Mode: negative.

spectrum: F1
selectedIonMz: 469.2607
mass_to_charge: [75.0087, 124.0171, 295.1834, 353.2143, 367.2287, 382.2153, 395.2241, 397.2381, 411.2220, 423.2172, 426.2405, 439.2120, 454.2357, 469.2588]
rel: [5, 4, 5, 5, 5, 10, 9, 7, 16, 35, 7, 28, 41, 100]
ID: By mass alone: 75.0087 C2H3O3-. Candidate ion formulas, none certain: C28H37O6- (score 0.31, explains 75%). CE 27.5.

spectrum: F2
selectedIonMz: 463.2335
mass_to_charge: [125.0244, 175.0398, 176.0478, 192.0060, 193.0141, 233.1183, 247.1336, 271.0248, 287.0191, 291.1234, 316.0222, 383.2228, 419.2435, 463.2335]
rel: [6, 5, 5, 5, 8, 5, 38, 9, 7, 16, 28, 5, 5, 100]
ann: ["C6H5O3-", "C10H7O3-", "C10H8O3-•", null, "C9H5O5-", "C14H17O3-", "C15H19O3-", null, null, "C16H19O5-", null, "C24H31O4-", "C24H35O6-", "C25H35O8- (precursor)"]
ID: C25H35O8-; most likely C25H36O8 as [M-H]-. No structure assigned. Estimated probability 0.85. CE 27.5.

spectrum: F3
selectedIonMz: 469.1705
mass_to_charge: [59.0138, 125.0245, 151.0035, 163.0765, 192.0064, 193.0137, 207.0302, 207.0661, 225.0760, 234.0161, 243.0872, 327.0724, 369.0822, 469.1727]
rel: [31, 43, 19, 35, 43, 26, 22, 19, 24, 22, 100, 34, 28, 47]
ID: By mass alone: 125.0245 C6H5O3-, 59.0138 C2H3O2-. CE 27.5.

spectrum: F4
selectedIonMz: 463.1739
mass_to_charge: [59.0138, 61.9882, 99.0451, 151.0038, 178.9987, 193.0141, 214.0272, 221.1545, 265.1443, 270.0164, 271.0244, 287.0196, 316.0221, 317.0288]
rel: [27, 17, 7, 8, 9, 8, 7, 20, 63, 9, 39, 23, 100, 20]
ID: Tentative composition C21H32ClO9-. CE 27.5.

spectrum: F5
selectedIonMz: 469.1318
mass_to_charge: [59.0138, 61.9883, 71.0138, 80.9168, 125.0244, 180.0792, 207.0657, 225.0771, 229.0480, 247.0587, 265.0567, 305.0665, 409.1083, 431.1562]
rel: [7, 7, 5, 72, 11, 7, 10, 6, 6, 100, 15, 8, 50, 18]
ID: By mass alone: 125.0244 C6H5O3-, 71.0138 C3H3O2-, 59.0138 C2H3O2-. CE 27.5.

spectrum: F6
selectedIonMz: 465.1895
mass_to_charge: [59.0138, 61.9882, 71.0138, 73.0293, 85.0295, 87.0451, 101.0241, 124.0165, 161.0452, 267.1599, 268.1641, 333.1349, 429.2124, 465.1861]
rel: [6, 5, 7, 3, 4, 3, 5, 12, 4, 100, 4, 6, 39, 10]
ann: ["C2H3O2-", null, "C3H3O2-", null, null, null, "C4H5O3-", "C6H4O3-•", "C6H9O5-", "C15H23O4-", null, "C18H21O6-", "C21H33O9-", "C21H34ClO9- (precursor)"]
ID: Tentative composition C21H34ClO9-. Estimated probability 0.83. CE 27.5.

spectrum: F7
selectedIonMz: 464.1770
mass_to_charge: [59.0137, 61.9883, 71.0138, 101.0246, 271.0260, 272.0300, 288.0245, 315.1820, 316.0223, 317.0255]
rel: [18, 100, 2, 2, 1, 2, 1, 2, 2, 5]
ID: By mass alone: 59.0137 C2H3O2-. CE 27.5.

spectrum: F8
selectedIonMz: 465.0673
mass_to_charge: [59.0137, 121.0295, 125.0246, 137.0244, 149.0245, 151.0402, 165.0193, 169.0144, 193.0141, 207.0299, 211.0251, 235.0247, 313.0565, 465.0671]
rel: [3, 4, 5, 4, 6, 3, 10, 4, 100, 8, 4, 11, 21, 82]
ann: [null, null, "C6H5O3- (*c1cc(O)c(O)c(O)c1)", "C7H5O3-", "C8H5O3-", null, "C8H5O4-", "C7H5O5- gallate", "C9H5O5-", "C10H7O5-", "C9H7O6-", "C11H7O6-", "C13H13O9- (*OCC1OC2c3c(cc(O)c(O)c3O)C(=O)OC2C(O)C1O)", "C20H17O13- (precursor)"]
ID: [M-H]- of C20H18O13, probably O=C(OCC1OC2c3c(cc(O)c(O)c3O)C(=O)OC2C(O)C1O)c1cc(O)c(O)c(O)c1. Estimated probability 0.71. CE 27.5.
Chance of each structure for C20H18O13 [M-H]-: 0.71 O=C(OCC1OC2c3c(cc(O)c(O)c3O)C(=O)OC2C(O)C1O)c1cc(O)c(O)c(O)c1; 0.29 not listed

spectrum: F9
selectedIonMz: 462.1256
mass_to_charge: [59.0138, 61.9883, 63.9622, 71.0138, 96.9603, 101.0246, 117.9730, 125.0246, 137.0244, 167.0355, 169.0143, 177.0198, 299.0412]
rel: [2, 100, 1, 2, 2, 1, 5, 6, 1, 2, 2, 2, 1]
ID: By mass alone: 125.0246 C6H5O3-. Candidate ion formulas, none certain: C22H25ClN3O4S- (score 0.42, explains 100%). CE 27.5.

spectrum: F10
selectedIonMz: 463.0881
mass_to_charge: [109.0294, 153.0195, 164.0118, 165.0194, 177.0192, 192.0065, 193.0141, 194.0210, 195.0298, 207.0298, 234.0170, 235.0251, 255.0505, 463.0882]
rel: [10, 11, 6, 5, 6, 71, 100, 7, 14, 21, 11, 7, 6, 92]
ann: ["C6H5O2-", "C7H5O4-", null, "C8H5O4-", "C9H5O4-", null, "C9H5O5-", null, "C9H7O5-", "C10H7O5-", "C11H6O6-•", "C11H7O6-", "C11H11O7-", "C21H19O12- (precursor)"]
ID: [M-H]- of C21H20O12; best candidate, uncertain: COc1c(O)cc2c(c1O)C1OC(COC(=O)c3ccc(O)c(O)c3)C(O)C(O)C1OC2=O. Likely class: Benzene and substituted derivatives. Estimated probability 0.52. CE 27.5.
Chance of each structure for C21H20O12 [M-H]-: 0.52 COc1c(O)cc2c(c1O)C1OC(COC(=O)c3ccc(O)c(O)c3)C(O)C(O)C1OC2=O; 0.48 not listed

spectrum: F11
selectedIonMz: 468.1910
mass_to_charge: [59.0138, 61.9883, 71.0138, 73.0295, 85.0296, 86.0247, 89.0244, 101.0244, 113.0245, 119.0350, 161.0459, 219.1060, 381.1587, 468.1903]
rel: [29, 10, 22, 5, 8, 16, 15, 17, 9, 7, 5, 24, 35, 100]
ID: Candidate ion formulas, none certain: C19H34NO10S- (score 0.50, explains 98%). Assuming C19H34NO10S-: main product ions: 381.1587 C16H29O8S-, 219.1060 C10H19O3S-, 161.0459 C6H9O5-, 119.0350 C4H7O4-, 113.0245 C5H5O3-, 101.0244 C4H5O3-, 89.0244 C3H5O3-, 86.0247 C3H4NO2-, 85.0296 C4H5O2-, 73.0295 C3H5O2-, 71.0138 C3H3O2-, 59.0138 C2H3O2-. CE 27.5.

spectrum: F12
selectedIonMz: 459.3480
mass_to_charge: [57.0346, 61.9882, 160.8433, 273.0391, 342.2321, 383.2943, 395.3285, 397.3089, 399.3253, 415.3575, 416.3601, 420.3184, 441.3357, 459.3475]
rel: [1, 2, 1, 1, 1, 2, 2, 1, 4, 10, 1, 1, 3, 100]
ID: Precursor loses CO2 to 415.3575. By mass alone: 57.0346 C3H5O-. CE 27.5.

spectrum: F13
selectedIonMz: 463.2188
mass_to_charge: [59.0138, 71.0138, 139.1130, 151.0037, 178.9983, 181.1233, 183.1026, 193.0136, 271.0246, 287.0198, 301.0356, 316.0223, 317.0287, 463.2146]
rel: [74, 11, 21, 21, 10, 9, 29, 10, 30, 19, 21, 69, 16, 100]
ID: Precursor loses C12H20O10 to 139.1130. By mass alone: 139.1130 C9H15O-, 71.0138 C3H3O2-, 59.0138 C2H3O2-. CE 27.5.

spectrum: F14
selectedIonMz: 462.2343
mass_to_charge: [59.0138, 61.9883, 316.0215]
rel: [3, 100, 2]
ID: Tentative composition C21H36NO10-. Estimated probability 0.57. CE 27.5.

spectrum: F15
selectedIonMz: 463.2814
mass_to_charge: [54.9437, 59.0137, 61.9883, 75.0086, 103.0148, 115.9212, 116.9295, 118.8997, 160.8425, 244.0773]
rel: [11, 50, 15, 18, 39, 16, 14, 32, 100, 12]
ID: Tentative composition C25H39N2O6-. CE 27.5.

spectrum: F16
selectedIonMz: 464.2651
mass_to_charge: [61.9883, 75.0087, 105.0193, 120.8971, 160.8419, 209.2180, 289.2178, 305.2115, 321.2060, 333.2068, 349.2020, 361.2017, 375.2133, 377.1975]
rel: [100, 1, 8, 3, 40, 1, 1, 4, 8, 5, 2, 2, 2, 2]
ann: [null, null, "C3H5O4-", null, null, null, null, null, null, "C20H29O4-", null, null, null, null]
ID: Tentative composition C25H38NO7-. Estimated probability 0.81. CE 27.5.

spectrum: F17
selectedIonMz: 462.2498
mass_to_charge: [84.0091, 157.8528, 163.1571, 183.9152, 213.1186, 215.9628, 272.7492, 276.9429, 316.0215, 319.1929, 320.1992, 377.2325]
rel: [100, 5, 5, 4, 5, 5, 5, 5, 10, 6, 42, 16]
ann: ["C3H2NO2-", null, null, null, null, null, null, null, null, null, "C19H28O4-•", "C22H33O5-"]
ID: Tentative composition C25H36NO7-. Estimated probability 0.66. CE 27.5.

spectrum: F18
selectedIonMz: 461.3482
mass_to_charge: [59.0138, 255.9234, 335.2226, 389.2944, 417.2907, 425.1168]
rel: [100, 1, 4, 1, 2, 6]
ann: ["C2H3O2-", null, null, null, null, null]
ID: Tentative composition C25H49O7-. Estimated probability 0.87. CE 27.5.

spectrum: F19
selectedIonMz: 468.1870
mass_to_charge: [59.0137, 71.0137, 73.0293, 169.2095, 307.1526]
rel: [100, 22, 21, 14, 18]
ann: ["C2H3O2-", "C3H3O2-", "C3H5O2-", null, null]
ID: Tentative composition C22H30NO10-. Estimated probability 0.71. CE 27.5.

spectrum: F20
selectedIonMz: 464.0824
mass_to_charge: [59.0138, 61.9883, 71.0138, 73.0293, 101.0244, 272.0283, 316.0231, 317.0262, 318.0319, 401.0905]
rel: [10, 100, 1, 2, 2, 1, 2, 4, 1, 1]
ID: By mass alone: 59.0138 C2H3O2-. CE 27.5.

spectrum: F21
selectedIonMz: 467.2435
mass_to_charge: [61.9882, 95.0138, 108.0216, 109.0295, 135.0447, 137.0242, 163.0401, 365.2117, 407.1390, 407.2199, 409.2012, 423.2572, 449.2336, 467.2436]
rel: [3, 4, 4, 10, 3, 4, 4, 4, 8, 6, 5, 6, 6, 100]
ann: [null, "C5H3O2-", "C6H4O2-•", "C6H5O2-", "C8H7O2-", "C7H5O3-", "C9H7O3-", "C24H29O3-", null, null, "C25H29O5-", null, "C28H33O5-", "C28H35O6- (precursor)"]
ID: Tentative composition C28H35O6-. Estimated probability 0.83. CE 27.5.

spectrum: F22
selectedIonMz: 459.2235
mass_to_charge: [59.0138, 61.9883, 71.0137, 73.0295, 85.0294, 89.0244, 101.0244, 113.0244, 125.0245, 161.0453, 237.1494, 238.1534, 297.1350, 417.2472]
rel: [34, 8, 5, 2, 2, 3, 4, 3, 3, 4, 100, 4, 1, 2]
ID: By mass alone: 71.0137 C3H3O2-, 59.0138 C2H3O2-. CE 27.5.

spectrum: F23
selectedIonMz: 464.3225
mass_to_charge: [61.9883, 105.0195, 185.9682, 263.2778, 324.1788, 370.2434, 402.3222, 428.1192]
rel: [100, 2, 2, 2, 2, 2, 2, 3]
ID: Candidate ion formulas, none certain: C23H46NO8- (score 0.81, explains 78%). CE 27.5.

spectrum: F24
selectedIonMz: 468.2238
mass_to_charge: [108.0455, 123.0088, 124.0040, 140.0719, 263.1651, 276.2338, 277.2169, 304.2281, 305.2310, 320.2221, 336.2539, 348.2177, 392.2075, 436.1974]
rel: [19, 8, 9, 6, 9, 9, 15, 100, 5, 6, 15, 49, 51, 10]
ann: ["C6H6NO-", null, null, "C7H10NO2-", "C16H23O3-", "C18H30NO-", "C18H29O2-", "C19H30NO2-", null, null, "C20H34NO3-", "C20H30NO4-", "C21H30NO6-", "C22H30NO8-"]
ID: Tentative composition C23H34NO9-. Estimated probability 0.60. CE 27.5.

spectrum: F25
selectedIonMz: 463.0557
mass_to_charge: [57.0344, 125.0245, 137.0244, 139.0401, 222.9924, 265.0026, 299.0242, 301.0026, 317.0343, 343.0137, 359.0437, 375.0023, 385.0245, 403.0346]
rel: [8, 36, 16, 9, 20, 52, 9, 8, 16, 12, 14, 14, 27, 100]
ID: Precursor loses C2H4O2 to 403.0346. By mass alone: 139.0401 C7H7O3-, 125.0245 C6H5O3-, 57.0344 C3H5O-. Candidate ion formulas, none certain: C17H19O13S- (score 0.08, explains 100%). CE 27.5.

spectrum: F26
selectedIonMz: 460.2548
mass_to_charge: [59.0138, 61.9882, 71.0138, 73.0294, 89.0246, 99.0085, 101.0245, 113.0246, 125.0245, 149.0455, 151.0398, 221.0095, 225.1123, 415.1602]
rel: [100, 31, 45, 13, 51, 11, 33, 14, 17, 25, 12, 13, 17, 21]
ann: ["C2H3O2-", null, "C3H3O2-", "C3H5O2-", "C3H5O3-", "C4H3O3-", "C4H5O3-", "C5H5O3-", "C6H5O3-", "C5H9O5-", "C8H7O3-", null, null, null]
ID: Tentative composition C22H38NO9-. Estimated probability 0.84. CE 27.5.

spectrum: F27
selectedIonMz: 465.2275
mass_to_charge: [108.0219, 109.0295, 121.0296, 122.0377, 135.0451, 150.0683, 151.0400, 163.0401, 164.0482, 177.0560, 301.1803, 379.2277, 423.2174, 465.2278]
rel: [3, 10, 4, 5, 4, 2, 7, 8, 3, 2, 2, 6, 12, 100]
ann: ["C6H4O2-•", "C6H5O2-", "C7H5O2-", "C7H6O2-•", "C8H7O2-", "C9H10O2-•", "C8H7O3-", "C9H7O3-", "C9H8O3-•", "C10H9O3-", "C19H25O3-", "C25H31O3-", "C26H31O5-", "C28H33O6- (precursor)"]
ID: Tentative composition C28H33O6-. Estimated probability 0.53. CE 27.5.

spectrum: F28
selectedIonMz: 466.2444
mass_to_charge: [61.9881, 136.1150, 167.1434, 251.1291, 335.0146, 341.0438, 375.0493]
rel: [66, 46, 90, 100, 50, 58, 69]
ann: [null, null, "C11H19O-", "C14H19O4-", null, null, null]
ID: Tentative composition C24H36NO8-. Estimated probability 0.52. CE 27.5.

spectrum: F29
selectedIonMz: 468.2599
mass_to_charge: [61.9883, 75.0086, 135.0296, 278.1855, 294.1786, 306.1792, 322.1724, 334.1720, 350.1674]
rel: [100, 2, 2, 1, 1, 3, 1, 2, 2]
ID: Tentative composition C24H38NO8-. Estimated probability 0.73. CE 27.5.

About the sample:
Organism listed for the study: Ardisia japonica
Mass spectrometer: Q Exactive
Dataset: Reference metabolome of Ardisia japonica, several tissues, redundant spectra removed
